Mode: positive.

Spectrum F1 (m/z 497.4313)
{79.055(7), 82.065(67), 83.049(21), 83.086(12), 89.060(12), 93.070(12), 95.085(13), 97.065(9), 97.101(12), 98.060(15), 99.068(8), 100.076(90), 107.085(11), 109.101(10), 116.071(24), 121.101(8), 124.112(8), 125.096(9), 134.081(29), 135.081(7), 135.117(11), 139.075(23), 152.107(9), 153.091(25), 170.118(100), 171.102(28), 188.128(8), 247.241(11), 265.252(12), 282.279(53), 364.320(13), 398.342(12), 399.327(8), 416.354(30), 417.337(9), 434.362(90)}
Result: Formula candidates: C29H57N2O4+ (88% of fragment height). Under C29H57N2O4+: main product ions: 434.362 C27H48NO3+, 398.342 C27H44NO+, 282.279 C18H36NO+, 265.252 C18H33O+, 188.128 C9H18NO3+, 171.102 C9H15O3+, 170.118 C9H16NO2+, 153.091 C9H13O2+, 152.107 C9H14NO+, 139.075 C8H11O2+, 135.117 C10H15+, 135.081 C9H11O+, 134.081 C5H12NO3+, 125.096 C8H13O+, 124.112 C8H14N+, 116.071 C5H10NO2+, 109.101 C8H13+, 107.085 C8H11+, 100.076 C5H10NO+, 98.060 C5H8NO+, 97.101 C7H13+, 97.065 C6H9O+, 95.085 C7H11+, 93.070 C7H9+, 83.086 C6H11+, 83.049 C5H7O+, 82.065 C5H8N+, 79.055 C6H7+. RT 11.5 min.

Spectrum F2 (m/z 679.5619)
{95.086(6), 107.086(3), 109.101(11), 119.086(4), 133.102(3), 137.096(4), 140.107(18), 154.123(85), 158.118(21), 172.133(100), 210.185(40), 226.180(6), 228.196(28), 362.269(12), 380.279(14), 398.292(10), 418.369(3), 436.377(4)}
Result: Ion formula probably C40H75N2O6+. This ion alone may not settle the call. Confidence 0.65. RT 11.5 min.
Peak assignments: 380.279 = C22H38NO4+ | 362.269 = C22H36NO3+ | 228.196 = C13H26NO2+ | 226.180 = C13H24NO2+ | 210.185 = C13H24NO+ | 172.133 = C9H18NO2+ | 158.118 = C8H16NO2+ | 154.123 = C9H16NO+ | 140.107 = C8H14NO+ | 109.101 = C8H13+ | 95.086 = C7H11+

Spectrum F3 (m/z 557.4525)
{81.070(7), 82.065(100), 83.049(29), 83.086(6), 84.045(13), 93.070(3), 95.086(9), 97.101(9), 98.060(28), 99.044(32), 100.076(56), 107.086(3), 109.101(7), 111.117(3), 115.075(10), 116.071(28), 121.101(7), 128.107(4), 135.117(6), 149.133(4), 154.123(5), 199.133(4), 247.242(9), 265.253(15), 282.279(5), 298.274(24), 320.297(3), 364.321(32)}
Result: Ion formula probably C31H61N2O6+. Confidence 0.75. RT 11.6 min.
Peak assignments: 364.321 = C23H42NO2+ (loss of C8H19NO4) | 298.274 = C18H36NO2+ | 282.279 = C18H36NO+ | 265.253 = C18H33O+ | 247.242 = C18H31+ | 199.133 = C11H19O3+ | 154.123 = C9H16NO+ | 135.117 = C10H15+ | 116.071 = C5H10NO2+ | 115.075 = C6H11O2+ | 109.101 = C8H13+ | 100.076 = C5H10NO+ | 99.044 = C5H7O2+ | 98.060 = C5H8NO+ | 97.101 = C7H13+ | 95.086 = C7H11+ | 84.045 = C4H6NO+ | 83.086 = C6H11+ | 83.049 = C5H7O+ | 82.065 = C5H8N+ | 81.070 = C6H9+

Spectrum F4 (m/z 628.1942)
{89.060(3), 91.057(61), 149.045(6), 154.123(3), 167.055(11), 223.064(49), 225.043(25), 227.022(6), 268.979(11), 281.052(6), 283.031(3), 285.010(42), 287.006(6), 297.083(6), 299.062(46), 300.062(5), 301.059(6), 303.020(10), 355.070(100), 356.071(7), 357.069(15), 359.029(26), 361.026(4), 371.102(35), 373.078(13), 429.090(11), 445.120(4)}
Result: Likely siloxane background ion. Confidence 0.95. RT 11.6 min.

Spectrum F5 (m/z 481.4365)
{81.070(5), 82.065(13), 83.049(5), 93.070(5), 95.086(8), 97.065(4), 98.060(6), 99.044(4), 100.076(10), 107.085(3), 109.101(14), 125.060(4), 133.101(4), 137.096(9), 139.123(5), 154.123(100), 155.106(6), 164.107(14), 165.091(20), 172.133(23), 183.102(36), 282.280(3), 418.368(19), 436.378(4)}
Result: Ion formula probably C29H57N2O3+. Confidence 0.58. RT 11.6 min.
Peak assignments: 436.378 = C27H50NO3+ (loss of C2H7N) | 418.368 = C27H48NO2+ (loss of C2H9NO) | 183.102 = C10H15O3+ | 172.133 = C9H18NO2+ | 165.091 = C10H13O2+ | 164.107 = C10H14NO+ | 155.106 = C9H15O2+ | 154.123 = C9H16NO+ | 139.123 = C8H15N2+ | 137.096 = C9H13O+ | 109.101 = C8H13+ | 100.076 = C5H10NO+ | 99.044 = C5H7O2+ | 98.060 = C5H8NO+ | 95.086 = C7H11+ | 93.070 = C7H9+ | 83.049 = C5H7O+ | 82.065 = C5H8N+ | 81.070 = C6H9+

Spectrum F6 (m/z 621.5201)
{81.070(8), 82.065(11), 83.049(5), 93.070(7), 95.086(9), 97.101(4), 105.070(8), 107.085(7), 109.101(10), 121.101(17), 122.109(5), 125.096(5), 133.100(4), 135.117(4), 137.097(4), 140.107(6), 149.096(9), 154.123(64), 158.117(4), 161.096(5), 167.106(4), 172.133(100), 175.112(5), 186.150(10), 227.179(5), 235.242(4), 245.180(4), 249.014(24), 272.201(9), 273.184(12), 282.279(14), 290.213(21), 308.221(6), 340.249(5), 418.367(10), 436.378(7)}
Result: Formula candidates: C37H69N2O5+ (83% of fragment height). Under C37H69N2O5+: peaks explained: 436.378 C27H50NO3+, 340.249 C19H34NO4+, 308.221 C18H30NO3+, 282.279 C18H36NO+, 273.184 C18H25O2+, 272.201 C18H26NO+, 235.242 C17H31+, 227.179 C17H23+, 186.150 C10H20NO2+, 175.112 C12H15O+, 172.133 C9H18NO2+, 167.106 C10H15O2+, 161.096 C11H13O+, 158.117 C8H16NO2+, 154.123 C9H16NO+, 149.096 C10H13O+, 140.107 C8H14NO+, 137.097 C9H13O+, 135.117 C10H15+, 125.096 C8H13O+, 109.101 C8H13+, 107.085 C8H11+, 105.070 C8H9+, 97.101 C7H13+, 95.086 C7H11+, 93.070 C7H9+, 83.049 C5H7O+, 82.065 C5H8N+, 81.070 C6H9+. RT 11.6 min.

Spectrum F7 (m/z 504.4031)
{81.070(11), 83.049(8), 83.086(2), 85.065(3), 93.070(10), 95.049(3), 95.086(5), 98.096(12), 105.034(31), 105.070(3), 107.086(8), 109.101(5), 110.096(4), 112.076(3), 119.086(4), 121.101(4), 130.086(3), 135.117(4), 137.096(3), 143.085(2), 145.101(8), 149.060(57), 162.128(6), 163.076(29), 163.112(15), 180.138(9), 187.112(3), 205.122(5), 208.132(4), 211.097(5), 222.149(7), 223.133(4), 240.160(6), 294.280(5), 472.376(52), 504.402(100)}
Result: Ion formula probably C31H54NO4+. This scan alone may not settle the call. Confidence 0.71. RT 11.7 min.
Peak assignments: 504.402 = precursor | 294.280 = C19H36NO+ | 240.160 = C13H22NO3+ | 223.133 = C13H19O3+ | 222.149 = C13H20NO2+ | 211.097 = C11H15O4+ | 205.122 = C13H17O2+ | 187.112 = C13H15O+ | 180.138 = C11H18NO+ | 163.112 = C11H15O+ | 163.076 = C10H11O2+ | 162.128 = C11H16N+ | 149.060 = C9H9O2+ | 145.101 = C11H13+ | 143.085 = C11H11+ | 137.096 = C9H13O+ | 135.117 = C10H15+ | 119.086 = C9H11+ | 109.101 = C8H13+ | 107.086 = C8H11+ | 105.070 = C8H9+ | 105.034 = C7H5O+ | 95.086 = C7H11+ | 95.049 = C6H7O+ | 93.070 = C7H9+ | 85.065 = C5H9O+ | 83.086 = C6H11+ | 83.049 = C5H7O+ | 81.070 = C6H9+

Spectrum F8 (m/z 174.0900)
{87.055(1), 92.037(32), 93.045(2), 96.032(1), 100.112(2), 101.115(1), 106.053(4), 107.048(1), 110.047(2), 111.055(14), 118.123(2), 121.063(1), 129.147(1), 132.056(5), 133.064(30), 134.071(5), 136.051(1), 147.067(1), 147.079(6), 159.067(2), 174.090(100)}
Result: Mass differences fit HCN to 147.079. Small ions: 159.067 C8H7N4+, 134.071 C7H8N3+, 132.056 C7H6N3+, 100.112 C6H14N+. RT 11.6 min.

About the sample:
Source given for the study: environmental samples
Mass spectrometer: Q Exactive
Study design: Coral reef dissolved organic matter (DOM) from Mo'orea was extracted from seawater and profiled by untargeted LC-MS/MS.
Material: seawater DOM (PPL extract)
Setting: coral reef, Mo'orea
Method: Q Exactive LC-MS/MS, PPL extract
Data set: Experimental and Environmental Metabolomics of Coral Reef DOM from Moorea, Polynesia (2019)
